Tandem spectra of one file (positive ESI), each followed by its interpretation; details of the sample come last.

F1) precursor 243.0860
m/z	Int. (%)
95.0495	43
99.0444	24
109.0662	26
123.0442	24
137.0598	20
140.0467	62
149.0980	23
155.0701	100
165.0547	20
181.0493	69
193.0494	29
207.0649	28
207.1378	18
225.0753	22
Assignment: Tentatively 2,3-dihydroxy-1-(4-hydroxy-3,5-dimethoxyphenyl)propan-1-one, COc1cc(C(=O)C(O)CO)cc(OC)c1O (C11H14O6, [M+H]+). Elutes at 1.4 min.
Annotated peaks: 225.0753 C11H13O5+; 207.0649 C11H11O4+; 193.0494 C10H9O4+; 181.0493 C9H9O4+; 165.0547 C9H9O3+; 155.0701 C8H11O3+; 140.0467 C7H8O3+•; 137.0598 C8H9O2+; 123.0442 C7H7O2+; 99.0444 C5H7O2+; 95.0495 C6H7O+
Possible structures for C11H14O6 [M+H]+ (probability): 2,3-dihydroxy-1-(4-hydroxy-3,5-dimethoxyphenyl)propan-1-one, COc1cc(C(=O)C(O)CO)cc(OC)c1O, p=60%; methyl 2-hydroxy-2-(4-hydroxy-3,5-dimethoxyphenyl)acetate, COC(=O)C(O)c1cc(OC)c(O)c(OC)c1, p=3%; none of these, p=37%

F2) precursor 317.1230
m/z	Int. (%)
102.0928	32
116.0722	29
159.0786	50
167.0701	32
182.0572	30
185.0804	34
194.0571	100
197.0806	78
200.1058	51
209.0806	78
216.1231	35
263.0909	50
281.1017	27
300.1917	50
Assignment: Losses from the precursor: 2 H2O to 281.1017, 3 H2O to 263.0909, C5H8O4 to 185.0804. Elutes at 1.3 min.

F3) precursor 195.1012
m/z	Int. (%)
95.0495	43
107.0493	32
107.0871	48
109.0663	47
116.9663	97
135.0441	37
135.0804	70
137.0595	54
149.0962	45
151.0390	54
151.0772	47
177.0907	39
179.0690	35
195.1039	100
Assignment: Losses from the precursor: H2O to 177.0907. By mass alone: 107.0493 C7H7O+, 95.0495 C6H7O+. Elutes at 1.2 min.

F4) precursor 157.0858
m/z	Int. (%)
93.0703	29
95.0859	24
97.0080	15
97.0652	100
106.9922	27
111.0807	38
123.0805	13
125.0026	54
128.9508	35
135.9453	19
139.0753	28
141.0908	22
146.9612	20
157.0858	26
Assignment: Ion C8H13O3+, likely [M+H]+ of C8H12O3; structure open. Elutes at 1.3 min.
Annotated peaks: 157.0858 precursor; 139.0753 C8H11O2+; 111.0807 C7H11O+; 97.0652 C6H9O+; 95.0859 C7H11+; 93.0703 C7H9+

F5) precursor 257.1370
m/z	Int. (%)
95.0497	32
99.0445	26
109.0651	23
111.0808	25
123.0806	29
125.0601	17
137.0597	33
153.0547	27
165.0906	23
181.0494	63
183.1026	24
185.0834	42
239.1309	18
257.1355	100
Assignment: By mass alone: 153.0547 C8H9O3+, 125.0601 C7H9O2+, 111.0808 C7H11O+, 109.0651 C7H9O+, 99.0445 C5H7O2+, 95.0497 C6H7O+. Elutes at 1.2 min.

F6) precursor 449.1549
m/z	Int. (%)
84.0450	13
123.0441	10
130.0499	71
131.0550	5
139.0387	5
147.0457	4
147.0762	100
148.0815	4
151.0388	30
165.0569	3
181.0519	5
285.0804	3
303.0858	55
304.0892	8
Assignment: Ion C21H25N2O9+, likely [M+H]+ of C21H24N2O9; structure open. Elutes at 1.4 min.
Annotated peaks: 303.0858 C16H15O6+; 151.0388 C8H7O3+; 147.0762 C5H11N2O3+; 139.0387 C7H7O3+; 130.0499 C5H8NO3+; 123.0441 C7H7O2+; 84.0450 C4H6NO+
Possible structures for C21H24N2O9 [M+H]+ (probability): NC(=O)CCC(NCc1c(O)cc(O)c2c1OC(c1ccc(O)c(O)c1)C(O)C2)C(=O)O (in silico), p=15%; none of these, p=85%

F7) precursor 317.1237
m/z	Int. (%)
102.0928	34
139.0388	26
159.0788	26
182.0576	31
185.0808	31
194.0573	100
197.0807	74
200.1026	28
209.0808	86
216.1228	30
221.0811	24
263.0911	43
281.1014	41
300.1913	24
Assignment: Losses from the precursor: C5H8O4 to 185.0808. By mass alone: 139.0388 C7H7O3+. Candidate ion formulas, none certain: C15H17N4O4+ 0.10. Elutes at 1.2 min.

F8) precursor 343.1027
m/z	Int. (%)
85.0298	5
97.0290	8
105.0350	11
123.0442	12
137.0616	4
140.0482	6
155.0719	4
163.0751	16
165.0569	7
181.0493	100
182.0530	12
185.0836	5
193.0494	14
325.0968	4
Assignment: Losses from the precursor: C6H10O5 to 181.0493. By mass alone: 123.0442 C7H7O2+. Elutes at 1.2 min.

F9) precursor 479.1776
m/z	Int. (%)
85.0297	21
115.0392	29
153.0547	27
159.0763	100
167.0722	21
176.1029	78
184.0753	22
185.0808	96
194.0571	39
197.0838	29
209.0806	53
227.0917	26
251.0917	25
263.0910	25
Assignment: By mass alone: 159.0763 C6H11N2O3+, 153.0547 C8H9O3+, 115.0392 C5H7O3+. Elutes at 1.3 min.

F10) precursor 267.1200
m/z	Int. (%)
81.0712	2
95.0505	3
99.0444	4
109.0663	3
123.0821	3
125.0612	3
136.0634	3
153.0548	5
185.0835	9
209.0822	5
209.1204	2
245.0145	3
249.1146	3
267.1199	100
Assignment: Ion formula probably C12H20NaO5+. Another ion of the same compound would help confirm this. Elutes at 1.2 min.

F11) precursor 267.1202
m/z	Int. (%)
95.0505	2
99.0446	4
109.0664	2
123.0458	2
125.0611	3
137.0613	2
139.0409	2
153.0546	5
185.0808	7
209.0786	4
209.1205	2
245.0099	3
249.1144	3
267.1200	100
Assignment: Ion formula probably C12H20NaO5+. Another ion of the same compound would help confirm this. Elutes at 1.3 min.

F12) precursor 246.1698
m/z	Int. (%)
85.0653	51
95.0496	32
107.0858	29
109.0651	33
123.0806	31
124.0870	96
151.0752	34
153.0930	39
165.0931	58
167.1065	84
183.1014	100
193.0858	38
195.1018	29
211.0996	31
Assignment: Ion C12H24NO4+, likely [M+NH4]+ of C12H20O4; structure open. Elutes at 1.4 min.

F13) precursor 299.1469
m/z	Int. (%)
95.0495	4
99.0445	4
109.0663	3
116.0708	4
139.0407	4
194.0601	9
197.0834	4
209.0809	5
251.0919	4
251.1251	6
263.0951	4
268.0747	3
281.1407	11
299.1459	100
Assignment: By mass alone: 116.0708 C5H10NO2+, 99.0445 C5H7O2+, 95.0495 C6H7O+. Elutes at 1.4 min.

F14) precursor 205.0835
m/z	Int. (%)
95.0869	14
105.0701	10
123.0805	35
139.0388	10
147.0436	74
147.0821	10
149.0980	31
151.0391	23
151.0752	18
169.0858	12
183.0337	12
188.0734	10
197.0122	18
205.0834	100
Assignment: Ion formula probably C10H14NaO3+. Elutes at 1.4 min.

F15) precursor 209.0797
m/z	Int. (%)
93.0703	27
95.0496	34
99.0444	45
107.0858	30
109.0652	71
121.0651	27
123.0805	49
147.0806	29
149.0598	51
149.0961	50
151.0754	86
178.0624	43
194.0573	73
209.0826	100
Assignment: Losses from the precursor: C2H4O2 to 149.0598. By mass alone: 121.0651 C8H9O+, 109.0652 C7H9O+, 107.0858 C8H11+, 99.0444 C5H7O2+, 95.0496 C6H7O+, 93.0703 C7H9+. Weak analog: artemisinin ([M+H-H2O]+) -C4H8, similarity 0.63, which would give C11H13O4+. Elutes at 1.3 min.

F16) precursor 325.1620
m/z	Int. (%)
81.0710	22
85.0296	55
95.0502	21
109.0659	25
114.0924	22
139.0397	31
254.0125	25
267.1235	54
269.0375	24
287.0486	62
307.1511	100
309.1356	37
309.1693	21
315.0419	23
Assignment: Losses from the precursor: H2O to 307.1511. Elutes at 1.4 min.

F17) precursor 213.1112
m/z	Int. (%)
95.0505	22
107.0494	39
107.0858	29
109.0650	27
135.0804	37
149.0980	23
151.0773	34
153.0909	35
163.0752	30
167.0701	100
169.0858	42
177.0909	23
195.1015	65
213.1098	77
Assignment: Losses from the precursor: H2O to 195.1015, 2 H2O to 177.0909, C2H6O to 167.0701. Candidate ion formulas, none certain: C11H17O4+ 0.81. Under C11H17O4+: fragments: 195.1015 C11H15O3+, 177.0909 C11H13O2+, 169.0858 C9H13O3+, 167.0701 C9H11O3+, 163.0752 C10H11O2+, 109.0650 C7H9O+, 107.0858 C8H11+, 107.0494 C7H7O+. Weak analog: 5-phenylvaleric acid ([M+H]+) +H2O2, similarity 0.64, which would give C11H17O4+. Elutes at 1.2 min.

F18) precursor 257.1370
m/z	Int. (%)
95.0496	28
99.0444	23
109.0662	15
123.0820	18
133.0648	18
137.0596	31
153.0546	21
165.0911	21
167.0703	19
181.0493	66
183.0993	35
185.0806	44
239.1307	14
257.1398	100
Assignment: By mass alone: 165.0911 C10H13O2+, 153.0546 C8H9O3+, 99.0444 C5H7O2+, 95.0496 C6H7O+. Elutes at 1.3 min.

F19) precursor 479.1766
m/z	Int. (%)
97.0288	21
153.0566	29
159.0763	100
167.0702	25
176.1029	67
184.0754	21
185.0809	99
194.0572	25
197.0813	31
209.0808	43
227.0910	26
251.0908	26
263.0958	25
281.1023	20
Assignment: Ion formula C20H31O13+; adduct and structure open. Elutes at 1.4 min.

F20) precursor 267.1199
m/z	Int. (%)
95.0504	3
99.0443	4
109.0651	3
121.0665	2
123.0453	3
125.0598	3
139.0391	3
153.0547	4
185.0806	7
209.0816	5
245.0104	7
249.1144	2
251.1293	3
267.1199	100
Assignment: Ion formula C12H20NaO5+; adduct and structure open. Another ion of the same compound would help confirm this. Elutes at 1.4 min.

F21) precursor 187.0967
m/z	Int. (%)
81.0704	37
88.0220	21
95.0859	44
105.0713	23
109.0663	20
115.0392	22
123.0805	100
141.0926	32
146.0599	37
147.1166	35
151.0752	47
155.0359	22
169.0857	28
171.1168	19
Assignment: Ion formula probably C9H15O4+. A better scan would help confirm this. Elutes at 1.2 min.
Annotated peaks: 169.0857 C9H13O3+; 151.0752 C9H11O2+; 115.0392 C5H7O3+; 95.0859 C7H11+; 81.0704 C6H9+
Possible structures for C9H14O4 [M+H]+ (probability): 5-(2-Methylpropyl)tetrahydro-2-oxo-3-furancarboxylic acid, CC(C)CC1CC(C(=O)O)C(=O)O1, p=10%; CC1CC2OC(C)(O)CC2C(=O)O1, p=3%; none of these, p=87%

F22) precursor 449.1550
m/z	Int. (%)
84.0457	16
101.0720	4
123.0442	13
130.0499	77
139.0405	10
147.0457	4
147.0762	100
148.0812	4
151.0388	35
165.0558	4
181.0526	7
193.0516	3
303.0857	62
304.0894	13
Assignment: Ion C21H25N2O9+, likely [M+H]+ of C21H24N2O9; structure open. Elutes at 1.3 min.
Annotated peaks: 303.0857 C16H15O6+; 151.0388 C8H7O3+; 147.0762 C5H11N2O3+; 130.0499 C5H8NO3+; 123.0442 C7H7O2+
Possible structures for C21H24N2O9 [M+H]+ (probability): NC(=O)CCC(NCc1c(O)cc(O)c2c1OC(c1ccc(O)c(O)c1)C(O)C2)C(=O)O (in silico), p=15%; none of these, p=85%

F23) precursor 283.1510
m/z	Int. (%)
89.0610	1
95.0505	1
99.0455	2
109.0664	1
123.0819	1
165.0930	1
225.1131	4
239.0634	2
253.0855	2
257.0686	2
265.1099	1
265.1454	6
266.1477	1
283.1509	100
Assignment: Ion formula probably C13H24NaO5+. A better scan would help confirm this. Elutes at 1.4 min.

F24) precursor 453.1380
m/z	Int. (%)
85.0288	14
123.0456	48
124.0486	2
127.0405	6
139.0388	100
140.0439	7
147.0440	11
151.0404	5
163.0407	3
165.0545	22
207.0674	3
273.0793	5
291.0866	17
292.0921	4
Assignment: Tentatively Catechin 7-O-glucopyranoside, OCC1OC(Oc2cc(O)c3c(c2)OC(c2ccc(O)c(O)c2)C(O)C3)C(O)C(O)C1O or a related isomer (C21H24O11, [M+H]+). Elutes at 1.4 min.
Annotated peaks: 291.0866 C15H15O6+; 165.0545 C9H9O3+; 147.0440 C9H7O2+; 139.0388 C7H7O3+; 85.0288 C4H5O2+
Possible structures for C21H24O11 [M+H]+ (probability): Catechin 7-O-glucopyranoside, OCC1OC(Oc2cc(O)c3c(c2)OC(c2ccc(O)c(O)c2)C(O)C3)C(O)C(O)C1O, p=50%; Catechin-5-O-glucoside, OCC1OC(Oc2cc(O)cc3c2CC(O)C(c2ccc(O)c(O)c2)O3)C(O)C(O)C1O, p=17%; Catechin 4'-O-glucopyranoside, OCC1OC(Oc2ccc(C3Oc4cc(O)cc(O)c4CC3O)cc2O)C(O)C(O)C1O, p=7%; Catechin 3'-glucoside, OCC1OC(Oc2cc(C3Oc4cc(O)cc(O)c4CC3O)ccc2O)C(O)C(O)C1O, p=5%; none of these, p=21%

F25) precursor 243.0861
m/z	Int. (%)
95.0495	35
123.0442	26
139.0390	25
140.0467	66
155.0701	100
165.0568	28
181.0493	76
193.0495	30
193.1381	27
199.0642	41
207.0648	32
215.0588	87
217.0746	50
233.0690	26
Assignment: Tentatively 2,3-dihydroxy-1-(4-hydroxy-3,5-dimethoxyphenyl)propan-1-one, COc1cc(C(=O)C(O)CO)cc(OC)c1O (C11H14O6, [M+H]+). Elutes at 1.2 min.
Annotated peaks: 207.0648 C11H11O4+; 193.0495 C10H9O4+; 181.0493 C9H9O4+; 155.0701 C8H11O3+; 140.0467 C7H8O3+•; 139.0390 C7H7O3+; 123.0442 C7H7O2+; 95.0495 C6H7O+
Possible structures for C11H14O6 [M+H]+ (probability): 2,3-dihydroxy-1-(4-hydroxy-3,5-dimethoxyphenyl)propan-1-one, COc1cc(C(=O)C(O)CO)cc(OC)c1O, p=56%; methyl 2-hydroxy-2-(4-hydroxy-3,5-dimethoxyphenyl)acetate, COC(=O)C(O)c1cc(OC)c(O)c(OC)c1, p=4%; syringylglycerol, COc1cc(C(=O)OCCO)cc(OC)c1O, p=3%; none of these, p=37%

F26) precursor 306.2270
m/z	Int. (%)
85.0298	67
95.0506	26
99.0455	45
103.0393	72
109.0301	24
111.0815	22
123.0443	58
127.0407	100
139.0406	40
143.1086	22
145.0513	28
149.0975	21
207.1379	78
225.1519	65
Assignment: Ion formula probably C15H32NO5+. The call may need more than this one scan. Elutes at 1.2 min.

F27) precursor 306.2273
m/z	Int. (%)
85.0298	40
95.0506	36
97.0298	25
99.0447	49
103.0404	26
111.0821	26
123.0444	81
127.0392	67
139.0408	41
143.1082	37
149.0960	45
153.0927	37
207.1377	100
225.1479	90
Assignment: Ion formula probably C15H32NO5+. The call may need more than this one scan. Elutes at 1.3 min.
Annotated peaks: 225.1479 C13H21O3+; 207.1377 C13H19O2+; 127.0392 C6H7O3+; 123.0444 C7H7O2+; 99.0447 C5H7O2+

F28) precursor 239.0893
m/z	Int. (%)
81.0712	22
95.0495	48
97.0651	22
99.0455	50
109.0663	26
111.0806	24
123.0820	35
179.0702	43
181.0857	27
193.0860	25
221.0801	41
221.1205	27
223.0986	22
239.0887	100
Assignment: Losses from the precursor: H2O to 221.0801. By mass alone: 111.0806 C7H11O+, 97.0651 C6H9O+, 95.0495 C6H7O+. Elutes at 1.2 min.

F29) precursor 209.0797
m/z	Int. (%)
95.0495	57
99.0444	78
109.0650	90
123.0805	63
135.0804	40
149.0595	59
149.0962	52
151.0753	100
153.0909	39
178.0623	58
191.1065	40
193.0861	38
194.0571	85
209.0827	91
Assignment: Losses from the precursor: C2H4O2 to 149.0595. By mass alone: 109.0650 C7H9O+, 99.0444 C5H7O2+, 95.0495 C6H7O+. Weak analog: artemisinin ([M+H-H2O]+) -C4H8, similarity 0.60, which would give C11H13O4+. Elutes at 1.4 min.

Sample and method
Source given for the study: Bike
Instrument: Q Exactive
Preparation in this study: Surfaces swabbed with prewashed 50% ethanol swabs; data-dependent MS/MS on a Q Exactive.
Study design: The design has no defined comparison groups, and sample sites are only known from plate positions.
Setting: bike and helmet surfaces
Extract: 50% ethanol swab
Material: swab of bike, helmet or lock surface
Dataset: Wide MS Course Human Habitat Group 1
MassIVE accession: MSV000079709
